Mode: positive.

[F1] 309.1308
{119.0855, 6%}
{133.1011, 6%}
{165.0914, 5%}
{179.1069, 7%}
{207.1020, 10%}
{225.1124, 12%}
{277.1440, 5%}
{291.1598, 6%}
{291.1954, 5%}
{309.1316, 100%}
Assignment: Ion formula probably C12H17N6O4+. This spectrum alone may not be enough to confirm it. It comes off at 9.3 min.

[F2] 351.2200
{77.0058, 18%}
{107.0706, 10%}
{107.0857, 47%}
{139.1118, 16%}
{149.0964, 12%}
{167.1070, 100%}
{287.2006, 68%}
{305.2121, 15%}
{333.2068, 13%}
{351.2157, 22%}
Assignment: Fragments with one fitting formula: 149.0964 C10H13O+, 139.1118 C9H15O+, 107.0857 C8H11+, 107.0706 C4H11O3+. Ranked ion formulas (unconfirmed): C19H32N2O2P+ 0.14. It comes off at 9.2 min.

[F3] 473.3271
{159.0807, 24%} (C11H11O+)
{171.0808, 21%} (C12H11O+)
{173.1175, 29%} (C9H17O3+)
{189.1277, 81%} (C13H17O+)
{213.1278, 42%} (C15H17O+)
{215.1436, 46%} (C15H19O+)
{227.1434, 31%} (C16H19O+)
{231.1384, 54%} (C15H19O2+)
{269.1901, 100%} (C19H25O+)
{287.2007, 51%} (C19H27O2+)
Assignment: Ion formula probably C29H45O5+. It comes off at 11.4 min.

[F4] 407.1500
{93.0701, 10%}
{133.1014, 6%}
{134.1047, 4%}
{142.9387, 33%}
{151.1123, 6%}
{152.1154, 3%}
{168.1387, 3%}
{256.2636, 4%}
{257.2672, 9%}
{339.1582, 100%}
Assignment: Fragments with one fitting formula: 151.1123 C10H15O+, 133.1014 C10H13+, 93.0701 C7H9+. It comes off at 11.7 min.

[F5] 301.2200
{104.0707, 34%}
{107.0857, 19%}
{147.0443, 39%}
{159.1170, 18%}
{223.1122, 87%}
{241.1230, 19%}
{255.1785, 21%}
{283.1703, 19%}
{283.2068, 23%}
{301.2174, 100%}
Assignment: Mass differences fit C2H6O to 255.1785. Fragments with one fitting formula: 104.0707 C4H10NO2+. It comes off at 9.9 min.

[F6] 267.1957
{95.0856, 40%} (C7H11+)
{101.0235, 35%} (C4H5O3+)
{107.0857, 34%} (C8H11+)
{133.1013, 67%} (C10H13+)
{135.0807, 46%} (C9H11O+)
{142.1228, 100%}
{147.1169, 49%} (C11H15+)
{193.1227, 74%} (C12H17O2+ (loss of C4H10O))
{211.1332, 43%} (C12H19O3+ (loss of C4H8))
{267.1950, 40%} (C16H27O3+ (precursor))
Assignment: Composition C16H27O3+; not identified further. It comes off at 9.3 min.

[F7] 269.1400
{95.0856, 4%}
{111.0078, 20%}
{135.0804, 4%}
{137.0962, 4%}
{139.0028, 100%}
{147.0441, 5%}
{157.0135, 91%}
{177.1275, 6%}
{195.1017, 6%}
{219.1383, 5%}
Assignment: Fragments with one fitting formula: 157.0135 C6H5O5+, 111.0078 C5H3O3+. It comes off at 9.6 min.

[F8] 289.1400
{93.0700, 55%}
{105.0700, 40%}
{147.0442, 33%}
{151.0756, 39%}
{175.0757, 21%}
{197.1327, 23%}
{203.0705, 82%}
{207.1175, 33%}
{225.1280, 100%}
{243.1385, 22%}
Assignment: Fragments with one fitting formula: 151.0756 C9H11O2+, 105.0700 C8H9+, 93.0700 C7H9+. It comes off at 8.8 min.

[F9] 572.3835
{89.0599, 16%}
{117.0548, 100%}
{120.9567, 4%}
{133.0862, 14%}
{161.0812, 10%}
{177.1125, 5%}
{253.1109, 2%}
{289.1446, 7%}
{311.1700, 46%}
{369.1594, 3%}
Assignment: Fragments with one fitting formula: 161.0812 C7H13O4+, 133.0862 C6H13O3+, 117.0548 C5H9O3+, 89.0599 C4H9O2+. Commonly read as 89.0599 (polyethylene glycol unit), though other structures fit. Ranked ion formulas (unconfirmed): C27H58NO9S+ 0.28. It comes off at 9.9 min.

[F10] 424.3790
{83.0859, 6%} (C6H11+)
{86.0603, 76%} (C4H8NO+)
{88.0759, 27%} (C4H10NO+)
{98.0967, 5%} (C6H12N+)
{104.0709, 8%} (C4H10NO2+)
{157.1337, 9%}
{160.1336, 100%} (C8H18NO2+)
{306.2793, 34%} (C20H36NO+)
{308.2951, 16%} (C20H38NO+)
{383.1869, 5%}
Assignment: Ion C26H50NO3+, likely [M+H]+ of C26H49NO3; structure open. It comes off at 12.0 min.

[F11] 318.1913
{111.0078, 4%} (C5H3O3+)
{139.0028, 48%}
{153.0185, 5%} (C7H5O4+)
{157.0135, 35%} (C6H5O5+)
{171.0291, 100%} (C7H7O5+)
{209.1540, 1%}
{223.1121, 4%}
{227.0916, 3%}
{237.1487, 2%}
{277.1625, 4%}
Assignment: Ion formula probably C15H28NO6+. Another ion of the same compound would help confirm this. It comes off at 10.1 min.

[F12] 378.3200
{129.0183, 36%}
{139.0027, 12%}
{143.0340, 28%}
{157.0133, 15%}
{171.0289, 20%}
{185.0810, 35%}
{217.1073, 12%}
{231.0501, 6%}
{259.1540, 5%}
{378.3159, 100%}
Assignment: Fragments with one fitting formula: 171.0289 C7H7O5+, 157.0133 C6H5O5+, 143.0340 C6H7O4+, 129.0183 C5H5O4+. It comes off at 10.3 min.

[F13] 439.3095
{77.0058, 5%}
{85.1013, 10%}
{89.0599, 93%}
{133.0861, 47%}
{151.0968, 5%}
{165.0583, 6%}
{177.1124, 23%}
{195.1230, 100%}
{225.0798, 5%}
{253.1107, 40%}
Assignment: Fragments with one fitting formula: 133.0861 C6H13O3+, 89.0599 C4H9O2+, 85.1013 C6H13+. Commonly read as 133.0861 (polyethylene glycol unit), 89.0599 (polyethylene glycol unit), though other structures fit. Ranked ion formulas (unconfirmed): C22H47O6S+ 0.49. It comes off at 9.4 min.

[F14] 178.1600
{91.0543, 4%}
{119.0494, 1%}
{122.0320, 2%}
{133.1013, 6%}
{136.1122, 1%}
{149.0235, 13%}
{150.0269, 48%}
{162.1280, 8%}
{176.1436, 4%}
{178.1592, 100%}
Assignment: Composition C12H20N+; not identified further. It comes off at 9.0 min.

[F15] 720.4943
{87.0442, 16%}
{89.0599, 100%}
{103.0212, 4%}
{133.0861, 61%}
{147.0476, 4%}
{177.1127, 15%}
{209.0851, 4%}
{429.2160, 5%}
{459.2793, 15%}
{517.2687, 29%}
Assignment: Fragments with one fitting formula: 133.0861 C6H13O3+, 89.0599 C4H9O2+, 87.0442 C4H7O2+. Commonly read as 133.0861 (polyethylene glycol unit), 89.0599 (polyethylene glycol unit), though other structures fit. It comes off at 9.4 min.

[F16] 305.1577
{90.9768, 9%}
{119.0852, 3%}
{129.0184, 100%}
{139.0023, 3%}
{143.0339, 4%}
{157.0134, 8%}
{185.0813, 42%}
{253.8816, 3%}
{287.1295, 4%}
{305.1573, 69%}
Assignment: Fragments with one fitting formula: 129.0184 C5H5O4+. Ranked ion formulas (unconfirmed): C12H26NaO7+ 0.47. It comes off at 14.6 min.

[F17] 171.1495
{83.0858, 12%} (C6H11+ (loss of C3H8N2O))
{88.9527, 5%}
{89.0711, 69%} (C3H9N2O+ (loss of C6H10))
{93.0701, 1%}
{97.0650, 2%}
{97.1014, 2%}
{107.0857, 1%}
{111.0805, 2%}
{153.1273, 1%}
{171.1495, 100%} (C9H19N2O+ (precursor))
Assignment: Ion C9H19N2O+, likely [M+H]+ of C9H18N2O; structure open. It comes off at 9.2 min.
Possible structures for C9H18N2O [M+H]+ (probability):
  3-Cyclohexyl-1,1-dimethylurea, CN(C)C(=O)NC1CCCCC1 (0.12)
  1-Cyclohexyl-3-ethylurea, CCNC(=O)NC1CCCCC1 (0.05)
  something else (0.83)

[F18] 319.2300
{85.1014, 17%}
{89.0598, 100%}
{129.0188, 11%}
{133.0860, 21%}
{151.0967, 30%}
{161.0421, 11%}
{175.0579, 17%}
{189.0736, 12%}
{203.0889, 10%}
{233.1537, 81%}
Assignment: Ion formula probably C17H35O3S+. This spectrum alone may not be enough to confirm it. It comes off at 11.0 min.

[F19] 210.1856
{83.0857, 16%} (C6H11+)
{95.0856, 1%}
{107.0857, 1%}
{111.1169, 1%}
{112.1205, 1%}
{128.1072, 58%} (C7H14NO+ (loss of C6H10))
{136.0849, 1%}
{168.0769, 2%}
{172.1123, 4%}
{210.1856, 100%} (C13H24NO+ (precursor))
Assignment: Ion C13H24NO+, likely [M+H]+ of C13H23NO; structure open. It comes off at 9.8 min.

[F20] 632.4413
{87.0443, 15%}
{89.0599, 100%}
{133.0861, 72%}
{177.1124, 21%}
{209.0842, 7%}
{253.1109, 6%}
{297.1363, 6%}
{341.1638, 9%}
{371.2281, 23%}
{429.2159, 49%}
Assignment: Fragments with one fitting formula: 133.0861 C6H13O3+, 89.0599 C4H9O2+, 87.0443 C4H7O2+. Commonly read as 133.0861 (polyethylene glycol unit), 89.0599 (polyethylene glycol unit), though other structures fit. It comes off at 9.3 min.

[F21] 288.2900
{88.0759, 71%} (C4H10NO+)
{106.0864, 36%} (C4H12NO2+)
{129.0183, 8%}
{143.0341, 12%}
{144.0375, 11%}
{147.0443, 9%}
{148.0476, 9%}
{224.1156, 13%}
{227.2010, 34%}
{288.2901, 100%} (C17H38NO2+ (precursor))
Assignment: Composition C17H38NO2+; not identified further. It comes off at 9.1 min.
Possible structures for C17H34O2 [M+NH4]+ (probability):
  FA 17:0, CCCCCCCCCCCCCCCCC(=O)O (0.30)
  Methyl hexadecanoate, CCCCCCCCCCCCCCCC(=O)OC (0.24)
  something else (0.46)

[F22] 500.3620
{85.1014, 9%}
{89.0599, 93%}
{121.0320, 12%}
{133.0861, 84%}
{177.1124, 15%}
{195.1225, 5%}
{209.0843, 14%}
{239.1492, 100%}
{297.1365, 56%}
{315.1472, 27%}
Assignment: Fragments with one fitting formula: 133.0861 C6H13O3+, 89.0599 C4H9O2+, 85.1014 C6H13+. Commonly read as 133.0861 (polyethylene glycol unit), 89.0599 (polyethylene glycol unit), though other structures fit. It comes off at 9.3 min.

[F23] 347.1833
{93.0701, 2%}
{109.1012, 2%}
{111.0078, 3%}
{129.0184, 100%} (C5H5O4+)
{139.0028, 9%}
{157.0135, 15%} (C6H5O5+)
{185.0812, 38%} (C9H13O4+)
{217.0345, 3%}
{315.1953, 2%}
{347.1833, 27%} (C18H28NaO5+ (precursor))
Assignment: Ion formula probably C18H28NaO5+. Another ion of the same compound would help confirm this. It comes off at 10.1 min.

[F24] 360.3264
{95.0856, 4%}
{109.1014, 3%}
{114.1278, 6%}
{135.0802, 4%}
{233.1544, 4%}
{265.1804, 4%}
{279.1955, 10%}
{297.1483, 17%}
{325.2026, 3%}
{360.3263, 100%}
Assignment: Ion formula probably C24H42NO+. It comes off at 9.8 min.

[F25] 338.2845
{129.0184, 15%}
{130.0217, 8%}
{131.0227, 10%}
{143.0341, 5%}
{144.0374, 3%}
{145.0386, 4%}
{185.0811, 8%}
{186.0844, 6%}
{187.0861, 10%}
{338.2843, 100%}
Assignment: Fragments with one fitting formula: 129.0184 C5H5O4+. It comes off at 9.7 min.

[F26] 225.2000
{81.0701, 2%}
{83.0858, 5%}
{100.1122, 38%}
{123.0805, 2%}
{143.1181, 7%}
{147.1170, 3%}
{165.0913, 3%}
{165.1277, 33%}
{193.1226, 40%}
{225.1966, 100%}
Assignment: Unknown. It comes off at 9.1 min.

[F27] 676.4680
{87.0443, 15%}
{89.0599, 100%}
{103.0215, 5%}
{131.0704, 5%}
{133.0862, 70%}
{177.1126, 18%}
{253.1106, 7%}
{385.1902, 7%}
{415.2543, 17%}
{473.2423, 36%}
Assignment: Fragments with one fitting formula: 133.0862 C6H13O3+, 131.0704 C6H11O3+, 89.0599 C4H9O2+, 87.0443 C4H7O2+. Commonly read as 133.0862 (polyethylene glycol unit), 89.0599 (polyethylene glycol unit), though other structures fit. It comes off at 9.4 min.

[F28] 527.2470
{89.0598, 23%} (C4H9O2+)
{111.0441, 8%} (C6H7O2+)
{133.0860, 12%} (C6H13O3+)
{227.0902, 6%} (C9H16NaO5+)
{283.1156, 20%} (C12H20NaO6+)
{283.1734, 7%}
{323.1469, 11%} (C15H24NaO6+)
{341.1631, 7%}
{427.1945, 7%} (C19H32NaO9+)
{527.2462, 100%} (C24H40NaO11+ (precursor))
Assignment: Ion formula probably C24H40NaO11+. It comes off at 9.2 min.

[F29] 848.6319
{87.0443, 6%} (C4H7O2+)
{97.0650, 4%}
{99.0806, 10%} (C6H11O+)
{101.0963, 5%} (C6H13O+)
{115.0756, 24%} (C6H11O2+)
{117.0912, 100%} (C6H13O2+)
{157.1228, 6%} (C9H17O2+)
{175.1332, 42%} (C9H19O3+)
{233.1751, 14%} (C12H25O4+)
{447.3478, 8%} (C28H47O4+)
Assignment: [M+NH4]+ of C42H86O15, probably CC(O)COC(C)COC(C)COC(C)COC(C)COC(C)COC(C)COC(C)COC(C)COC(C)COC(C)COC(C)COC(C)COC(C)CO. Class: Organooxygen compounds. It comes off at 10.3 min.
Possible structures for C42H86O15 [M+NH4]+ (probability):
  CC(O)COC(C)COC(C)COC(C)COC(C)COC(C)COC(C)COC(C)COC(C)COC(C)COC(C)COC(C)COC(C)COC(C)CO (0.78)
  something else (0.22)

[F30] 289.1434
{81.0701, 18%} (C6H9+)
{93.0700, 56%} (C7H9+)
{105.0700, 33%} (C8H9+)
{107.0853, 27%} (C8H11+)
{151.0756, 57%} (C9H11O2+)
{197.1328, 19%} (C15H17+ (loss of C2H4O4))
{207.1172, 21%} (C16H15+ (loss of CH6O4))
{225.1278, 63%} (C16H17O+ (loss of CH2O2 + H2O))
{226.1805, 100%}
{243.1381, 33%} (C16H19O2+ (loss of CH2O2))
Assignment: Composition C17H21O4+; not identified further. It comes off at 9.1 min.

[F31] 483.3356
{85.1014, 7%} (C6H13+)
{89.0599, 100%}
{99.0443, 10%} (C5H7O2+)
{121.0320, 12%} (C4H9O2S+)
{133.0861, 88%}
{177.1120, 17%}
{209.0843, 11%} (C8H17O4S+)
{239.1492, 77%} (C10H23O6+)
{297.1370, 29%} (C12H25O6S+)
{315.1459, 8%}
Assignment: Ion formula probably C24H51O7S+. It comes off at 9.4 min.

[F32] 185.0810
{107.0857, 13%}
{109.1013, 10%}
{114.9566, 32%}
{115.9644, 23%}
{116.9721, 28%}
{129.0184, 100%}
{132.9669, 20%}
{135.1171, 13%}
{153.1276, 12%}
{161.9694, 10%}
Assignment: Composition C9H13O4+; not identified further. This scan alone may not settle the call. It comes off at 10.5 min.

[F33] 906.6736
{87.0443, 6%} (C4H7O2+)
{97.0651, 6%} (C6H9O+)
{99.0805, 11%} (C6H11O+)
{101.0962, 6%} (C6H13O+)
{115.0755, 29%} (C6H11O2+)
{117.0912, 100%} (C6H13O2+)
{157.1226, 7%} (C9H17O2+)
{175.1331, 44%} (C9H19O3+)
{233.1751, 14%} (C12H25O4+)
{447.3477, 8%} (C28H47O4+)
Assignment: [M+NH4]+ of C45H92O16, probably CC(O)COC(C)COC(C)COC(C)COC(C)COC(C)COC(C)COC(C)COC(C)COC(C)COC(C)COC(C)COC(C)COC(C)COC(C)CO. Class: Organooxygen compounds. It comes off at 10.5 min.
Possible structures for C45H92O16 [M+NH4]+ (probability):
  CC(O)COC(C)COC(C)COC(C)COC(C)COC(C)COC(C)COC(C)COC(C)COC(C)COC(C)COC(C)COC(C)COC(C)COC(C)CO (0.77)
  something else (0.23)

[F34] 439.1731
{89.0598, 20%} (C4H9O2+)
{95.0851, 8%} (C7H11+)
{107.0853, 6%} (C8H11+)
{119.0853, 8%} (C9H11+)
{133.0861, 11%} (C6H13O3+)
{133.1010, 7%} (C10H13+)
{195.1228, 29%} (C8H19O5+)
{238.1197, 15%} (C13H18O4+•)
{253.1099, 7%}
{439.1709, 100%} (C20H32KO8+ (precursor))
Assignment: Ion C20H32KO8+, likely [M+K]+ of C20H32O8; structure open. Another ion of the same compound would help confirm this. It comes off at 9.5 min.

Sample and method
Source given for the study: environmental samples
Acquired on: Q Exactive
Material: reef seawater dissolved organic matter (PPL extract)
Setting: coral reef, Moorea
Extract: solid-phase extraction (PPL)
Data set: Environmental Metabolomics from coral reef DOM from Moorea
